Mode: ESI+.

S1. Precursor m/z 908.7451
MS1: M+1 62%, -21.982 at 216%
    81.0702	153 <C6H9+>
    86.0966	227 <C5H12N+>
    95.0855	138 <C7H11+>
    97.1013	138 <C7H13+>
    109.1011	183 <C8H13+>
    146.9815	347 <C2H5NaO4P+>
    184.0727	905
    197.0809	503 <C10H13O4+>
    355.0688	173
    359.0266	209
    703.6951	156
    725.6736	135
    849.6672	846
    908.7440	999 <C52H104NNaO7P+ precursor>
Assignment: Tentative composition C52H104NNaO7P+. This ion alone may not settle the call. Eluted at 965 s. CE 25.

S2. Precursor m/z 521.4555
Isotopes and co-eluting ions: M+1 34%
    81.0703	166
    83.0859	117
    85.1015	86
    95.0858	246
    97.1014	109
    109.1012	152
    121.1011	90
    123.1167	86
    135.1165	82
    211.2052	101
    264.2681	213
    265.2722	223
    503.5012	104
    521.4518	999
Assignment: Low-mass fragments fit 135.1165 C10H15+, 123.1167 C9H15+, 121.1011 C9H13+, 109.1012 C8H13+, 97.1014 C7H13+, 95.0858 C7H11+, 85.1015 C6H13+, 83.0859 C6H11+, 81.0703 C6H9+. No confident formula. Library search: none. Eluted at 966 s. CE 25.

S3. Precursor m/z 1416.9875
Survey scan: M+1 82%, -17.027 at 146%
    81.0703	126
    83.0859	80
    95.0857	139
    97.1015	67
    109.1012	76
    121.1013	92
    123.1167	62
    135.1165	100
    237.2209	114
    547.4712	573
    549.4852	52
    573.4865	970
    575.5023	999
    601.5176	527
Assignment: Tentative composition C77H144NO17P2+. Much of the strong signal is not assigned to this ion. Eluted at 966 s. CE 25.

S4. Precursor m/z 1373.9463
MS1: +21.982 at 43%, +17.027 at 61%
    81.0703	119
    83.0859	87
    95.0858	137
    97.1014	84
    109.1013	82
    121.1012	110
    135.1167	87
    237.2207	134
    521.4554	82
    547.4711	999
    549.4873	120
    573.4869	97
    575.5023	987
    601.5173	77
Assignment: Composition C75H139O17P2+; not identified further. Much of the strong signal is not assigned to this ion. Eluted at 967 s. CE 25.

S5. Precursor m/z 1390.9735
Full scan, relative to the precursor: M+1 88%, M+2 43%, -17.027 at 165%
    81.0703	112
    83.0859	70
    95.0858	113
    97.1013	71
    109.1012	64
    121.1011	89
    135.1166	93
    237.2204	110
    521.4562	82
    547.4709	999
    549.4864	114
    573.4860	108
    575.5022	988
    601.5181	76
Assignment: Composition C75H142NO17P2+; not identified further. Much of the strong signal is not assigned to this ion. Eluted at 967 s. CE 25.

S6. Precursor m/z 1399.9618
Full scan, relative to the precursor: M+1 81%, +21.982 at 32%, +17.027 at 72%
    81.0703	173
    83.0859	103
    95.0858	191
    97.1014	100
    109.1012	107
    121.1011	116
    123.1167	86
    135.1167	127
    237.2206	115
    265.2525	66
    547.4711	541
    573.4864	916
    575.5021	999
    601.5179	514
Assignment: Tentative composition C77H141O17P2+. Much of the strong signal is not assigned to this ion. Eluted at 967 s. CE 25.

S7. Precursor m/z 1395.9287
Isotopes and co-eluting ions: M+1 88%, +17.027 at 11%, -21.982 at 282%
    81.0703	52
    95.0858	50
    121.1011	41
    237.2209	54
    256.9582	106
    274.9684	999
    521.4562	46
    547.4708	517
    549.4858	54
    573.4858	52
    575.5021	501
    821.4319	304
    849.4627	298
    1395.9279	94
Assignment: Ion C75H138NaO17P2+, likely [M+Na]+ of C75H138O17P2; structure open. Much of the strong signal is not assigned to this ion. Eluted at 968 s. CE 25.

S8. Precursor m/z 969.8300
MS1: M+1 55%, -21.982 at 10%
    86.0967	41 <C5H12N+>
    124.9997	23
    184.0729	999 <C5H15NO4P+>
Assignment: Tentative composition C57H114N2O7P+. This ion alone may not settle the call. Eluted at 968 s. CE 25.

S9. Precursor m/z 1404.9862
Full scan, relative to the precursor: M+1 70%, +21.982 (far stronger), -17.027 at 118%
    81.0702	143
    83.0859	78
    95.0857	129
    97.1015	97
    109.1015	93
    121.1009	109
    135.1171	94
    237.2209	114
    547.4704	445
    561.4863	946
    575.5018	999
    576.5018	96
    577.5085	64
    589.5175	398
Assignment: Low-mass fragments fit 135.1171 C10H15+, 121.1009 C9H13+, 109.1015 C8H13+, 97.1015 C7H13+, 95.0857 C7H11+, 83.0859 C6H11+, 81.0702 C6H9+. No confident formula. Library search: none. Eluted at 968 s. CE 25.

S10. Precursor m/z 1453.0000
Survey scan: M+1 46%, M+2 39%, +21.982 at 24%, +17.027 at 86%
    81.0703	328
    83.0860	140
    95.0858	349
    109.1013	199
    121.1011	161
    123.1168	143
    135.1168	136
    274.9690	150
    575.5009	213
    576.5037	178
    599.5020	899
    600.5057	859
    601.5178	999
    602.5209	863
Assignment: Tentative composition C81H145O17P2+. What was isolated is the M+1 isotope of that ion. Eluted at 968 s. CE 25.

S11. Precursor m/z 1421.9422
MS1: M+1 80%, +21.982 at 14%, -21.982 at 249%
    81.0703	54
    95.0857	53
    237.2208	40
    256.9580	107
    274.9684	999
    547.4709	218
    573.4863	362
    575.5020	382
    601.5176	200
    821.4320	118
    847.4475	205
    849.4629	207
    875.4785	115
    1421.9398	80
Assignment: Tentative composition C77H140NaO17P2+. This ion alone may not settle the call. Much of the strong signal is not assigned to this ion. Eluted at 969 s. CE 25.

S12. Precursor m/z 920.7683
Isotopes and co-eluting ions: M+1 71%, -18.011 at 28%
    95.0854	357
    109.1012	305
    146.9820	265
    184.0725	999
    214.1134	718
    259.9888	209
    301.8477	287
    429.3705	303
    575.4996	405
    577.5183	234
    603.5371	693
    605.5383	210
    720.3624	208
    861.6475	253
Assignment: Low-mass fragments fit 109.1012 C8H13+, 95.0854 C7H11+. No confident formula. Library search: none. Eluted at 970 s. CE 25.

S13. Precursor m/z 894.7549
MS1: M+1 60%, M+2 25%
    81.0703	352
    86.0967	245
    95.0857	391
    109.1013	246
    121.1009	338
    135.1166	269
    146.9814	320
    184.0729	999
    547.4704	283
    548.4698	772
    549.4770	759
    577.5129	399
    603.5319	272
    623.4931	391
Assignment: Low-mass fragments fit 135.1166 C10H15+, 121.1009 C9H13+, 109.1013 C8H13+, 95.0857 C7H11+, 86.0967 C5H12N+, 81.0703 C6H9+. No confident formula. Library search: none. Eluted at 971 s. CE 25.

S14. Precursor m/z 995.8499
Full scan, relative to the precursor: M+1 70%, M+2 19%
    86.0968	44 <C5H12N+>
    124.9997	20
    184.0728	999 <C5H15NO4P+>
Assignment: Tentative composition C59H116N2O7P+. Eluted at 972 s. CE 25.

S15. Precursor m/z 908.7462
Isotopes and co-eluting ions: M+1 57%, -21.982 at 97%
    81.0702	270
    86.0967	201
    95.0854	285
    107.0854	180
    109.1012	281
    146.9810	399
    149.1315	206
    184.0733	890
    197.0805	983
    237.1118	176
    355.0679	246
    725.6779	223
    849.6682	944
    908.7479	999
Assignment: Low-mass fragments fit 109.1012 C8H13+, 107.0854 C8H11+, 95.0854 C7H11+, 86.0967 C5H12N+, 81.0702 C6H9+. No confident formula. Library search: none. Eluted at 972 s. CE 25.

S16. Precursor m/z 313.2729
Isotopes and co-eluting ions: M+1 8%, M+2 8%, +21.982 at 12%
    81.0703	66 <C6H9+>
    83.0859	73 <C6H11+>
    85.1015	95 <C6H13+>
    95.0858	122 <C7H11+>
    97.1013	61 <C7H13+>
    109.1011	75 <C8H13+>
    111.1167	28 <C8H15+>
    123.1168	48 <C9H15+ (C10H22O3 lost)>
    137.1326	28 <C10H17+ (C9H20O3 lost)>
    217.1950	27 <C16H25+ (C3H12O3 lost)>
    239.2365	34 <C16H31O+ (C3H6O2 lost)>
    257.2460	50
    271.2259	151
    313.2728	999 <C19H37O3+ precursor>
Assignment: Composition C19H37O3+; not identified further. Possibly formed in the source. Eluted at 972 s. CE 25.

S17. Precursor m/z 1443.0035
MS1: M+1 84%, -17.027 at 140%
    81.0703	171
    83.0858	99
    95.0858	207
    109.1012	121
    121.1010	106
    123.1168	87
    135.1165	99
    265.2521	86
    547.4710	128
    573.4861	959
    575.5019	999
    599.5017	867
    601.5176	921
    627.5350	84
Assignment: Composition C79H146NO17P2+; not identified further. Much of the strong signal is not assigned to this ion. Eluted at 973 s. CE 25.

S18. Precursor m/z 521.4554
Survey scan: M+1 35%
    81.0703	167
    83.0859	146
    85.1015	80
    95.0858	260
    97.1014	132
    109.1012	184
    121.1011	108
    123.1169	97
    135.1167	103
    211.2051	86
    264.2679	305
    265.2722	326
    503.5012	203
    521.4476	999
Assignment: Low-mass fragments fit 135.1167 C10H15+, 123.1169 C9H15+, 121.1011 C9H13+, 109.1012 C8H13+, 97.1014 C7H13+, 95.0858 C7H11+, 85.1015 C6H13+, 83.0859 C6H11+, 81.0703 C6H9+. No confident formula. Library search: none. Eluted at 973 s. CE 25.

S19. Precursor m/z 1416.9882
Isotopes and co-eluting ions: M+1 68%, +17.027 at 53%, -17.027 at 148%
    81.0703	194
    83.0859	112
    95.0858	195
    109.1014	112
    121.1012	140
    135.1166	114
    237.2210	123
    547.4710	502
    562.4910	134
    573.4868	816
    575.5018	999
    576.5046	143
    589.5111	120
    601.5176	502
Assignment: Tentative composition C77H144NO17P2+. Much of the strong signal is not assigned to this ion. Eluted at 974 s. CE 25.

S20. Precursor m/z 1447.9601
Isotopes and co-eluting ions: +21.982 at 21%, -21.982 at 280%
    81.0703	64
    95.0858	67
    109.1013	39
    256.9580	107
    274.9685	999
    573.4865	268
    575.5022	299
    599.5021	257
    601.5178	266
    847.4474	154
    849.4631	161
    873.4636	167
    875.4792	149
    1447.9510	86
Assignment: Composition C79H142NaO17P2+; not identified further. This ion alone may not settle the call. Much of the strong signal is not assigned to this ion. Eluted at 974 s. CE 25.

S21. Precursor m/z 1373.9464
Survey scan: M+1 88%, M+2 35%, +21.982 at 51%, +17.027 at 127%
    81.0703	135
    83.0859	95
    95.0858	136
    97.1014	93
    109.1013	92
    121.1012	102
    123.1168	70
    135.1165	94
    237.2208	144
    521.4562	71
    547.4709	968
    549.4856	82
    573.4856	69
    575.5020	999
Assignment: Composition C75H139O17P2+; not identified further. Much of the strong signal is not assigned to this ion. Eluted at 974 s. CE 25.

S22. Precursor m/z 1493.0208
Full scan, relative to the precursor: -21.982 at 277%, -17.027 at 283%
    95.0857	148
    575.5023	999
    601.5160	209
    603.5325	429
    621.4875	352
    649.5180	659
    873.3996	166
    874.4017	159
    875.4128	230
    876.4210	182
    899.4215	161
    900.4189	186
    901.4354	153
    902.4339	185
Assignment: Tentative composition C83H148NO17P2+. This ion alone may not settle the call. Much of the strong signal is not assigned to this ion. Eluted at 974 s. CE 25.

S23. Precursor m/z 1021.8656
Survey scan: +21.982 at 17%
    86.0968	39
    124.9998	22
    184.0729	999 <C5H15NO4P+>
Assignment: Tentative composition C61H118N2O7P+. Eluted at 974 s. CE 25.

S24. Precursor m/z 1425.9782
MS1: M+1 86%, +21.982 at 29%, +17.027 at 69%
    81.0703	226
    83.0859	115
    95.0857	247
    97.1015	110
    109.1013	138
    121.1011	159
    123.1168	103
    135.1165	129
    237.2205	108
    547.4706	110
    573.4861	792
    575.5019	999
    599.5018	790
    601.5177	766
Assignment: Composition C79H143O17P2+; not identified further. Much of the strong signal is not assigned to this ion. Eluted at 975 s. CE 25.

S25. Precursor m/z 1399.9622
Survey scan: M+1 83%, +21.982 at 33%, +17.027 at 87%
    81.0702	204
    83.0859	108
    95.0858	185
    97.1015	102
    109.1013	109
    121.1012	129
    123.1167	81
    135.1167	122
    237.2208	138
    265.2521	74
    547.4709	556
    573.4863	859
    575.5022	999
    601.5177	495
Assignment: Tentative composition C77H141O17P2+. Much of the strong signal is not assigned to this ion. Eluted at 975 s. CE 25.

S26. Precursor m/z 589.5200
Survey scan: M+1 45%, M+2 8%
    81.0703	134 <C6H9+>
    83.0859	128 <C6H11+>
    95.0858	179 <C7H11+>
    97.1014	109 <C7H13+>
    107.0857	34 <C8H11+>
    109.1013	101 <C8H13+>
    111.1169	64 <C8H15+>
    121.1011	115 <C9H13+>
    123.1167	49 <C9H15+>
    135.1166	115 <C10H15+>
    149.1322	53 <C11H17+>
    251.2361	69 <C17H31O+>
    265.2520	70 <C18H33O+>
    589.5168	999 <C38H69O4+ precursor>
Assignment: Tentative composition C38H69O4+. Eluted at 976 s. CE 25.

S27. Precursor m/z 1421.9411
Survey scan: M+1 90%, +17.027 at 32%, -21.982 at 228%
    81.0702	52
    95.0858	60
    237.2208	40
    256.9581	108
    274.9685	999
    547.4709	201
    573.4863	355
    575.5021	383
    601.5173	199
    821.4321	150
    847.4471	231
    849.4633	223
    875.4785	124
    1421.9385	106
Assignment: Tentative composition C77H140NaO17P2+. This ion alone may not settle the call. Much of the strong signal is not assigned to this ion. Eluted at 976 s. CE 25.

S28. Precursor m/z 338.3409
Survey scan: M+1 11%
    81.0703	77 <C6H9+>
    83.0860	141 <C6H11+>
    95.0858	104 <C7H11+>
    97.1014	151 <C7H13+>
    109.1012	70 <C8H13+>
    111.1169	91 <C8H15+>
    114.0913	64 <C6H12NO+>
    121.1012	68 <C9H13+>
    128.1069	54 <C7H14NO+>
    135.1166	86 <C10H15+>
    149.1324	76 <C11H17+ (C11H27NO lost)>
    303.3039	201 <C22H39+ (H2O + NH3 lost)>
    321.3142	234
    338.3409	999 <C22H44NO+ precursor>
Assignment: Composition C22H44NO+; not identified further. Class: Fatty Acyls. Eluted at 976 s. CE 25.

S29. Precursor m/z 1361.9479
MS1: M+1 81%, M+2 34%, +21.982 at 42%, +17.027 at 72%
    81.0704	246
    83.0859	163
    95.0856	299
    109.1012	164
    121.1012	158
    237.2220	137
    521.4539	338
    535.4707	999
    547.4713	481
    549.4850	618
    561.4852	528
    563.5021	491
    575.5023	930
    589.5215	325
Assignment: Low-mass fragments fit 121.1012 C9H13+, 109.1012 C8H13+, 95.0856 C7H11+, 83.0859 C6H11+, 81.0704 C6H9+. No confident formula. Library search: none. Eluted at 976 s. CE 25.

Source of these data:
Species: Homo sapiens
MS platform: ABI Sciex 6600 TripleTOF
Genotype: circLARP2 knockout
Material: Cultured cells
Strain: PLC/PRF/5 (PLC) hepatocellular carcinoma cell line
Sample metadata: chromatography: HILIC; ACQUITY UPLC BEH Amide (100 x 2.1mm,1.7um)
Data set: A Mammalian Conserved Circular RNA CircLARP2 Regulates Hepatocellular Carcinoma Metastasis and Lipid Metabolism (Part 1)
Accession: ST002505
